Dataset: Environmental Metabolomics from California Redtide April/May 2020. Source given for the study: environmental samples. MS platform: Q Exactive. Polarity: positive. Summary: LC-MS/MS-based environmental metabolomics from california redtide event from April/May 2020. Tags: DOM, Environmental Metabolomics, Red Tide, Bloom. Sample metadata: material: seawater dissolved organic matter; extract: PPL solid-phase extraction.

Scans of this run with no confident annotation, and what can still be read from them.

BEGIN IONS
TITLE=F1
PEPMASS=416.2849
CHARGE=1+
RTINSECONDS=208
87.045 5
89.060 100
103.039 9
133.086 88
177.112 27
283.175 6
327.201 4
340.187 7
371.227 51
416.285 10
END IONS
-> Ion C18H42NO9+, likely [M+NH4]+ of C18H38O9; structure open. Class: Organooxygen compounds. Confidence 0.84.
Assigned peaks: 416.285 C18H42NO9+ precursor; 371.227 C16H35O9+ (C2H7N lost); 327.201 C14H31O8+ (C4H11NO lost); 177.112 C8H17O4+; 103.039 C4H7O3+; 89.060 C4H9O2+; 87.045 C4H7O2+
Chance of each structure for C18H38O9 [M+NH4]+: 3,6,9,12,15,18,21,24-octaoxahexacosan-1-ol, CCOCCOCCOCCOCCOCCOCCOCCOCCO: 0.41; none of these: 0.59

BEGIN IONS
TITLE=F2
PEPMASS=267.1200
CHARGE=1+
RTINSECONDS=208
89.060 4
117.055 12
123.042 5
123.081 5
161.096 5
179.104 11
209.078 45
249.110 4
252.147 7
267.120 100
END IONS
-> Ion C12H20NaO5+, likely [M+Na]+ of C12H20O5; structure open. Confidence 0.72.
Assigned peaks: 267.120 C12H20NaO5+ precursor; 249.110 C12H18NaO4+ (H2O lost); 209.078 C9H14NaO4+ (C3H6O lost); 179.104 C9H16NaO2+ (C3H4O3 lost); 161.096 C11H13O+ (CH7NaO4 lost); 123.042 C5H8NaO2+ (C7H12O3 lost); 117.055 C5H9O3+ (C7H11NaO2 lost); 89.060 C4H9O2+ (C8H11NaO3 lost)

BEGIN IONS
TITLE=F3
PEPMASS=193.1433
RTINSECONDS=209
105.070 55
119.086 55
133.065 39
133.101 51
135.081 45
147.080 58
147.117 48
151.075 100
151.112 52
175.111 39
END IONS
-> Ion C9H21O4+, likely [M+H]+ of C9H20O4; structure open.
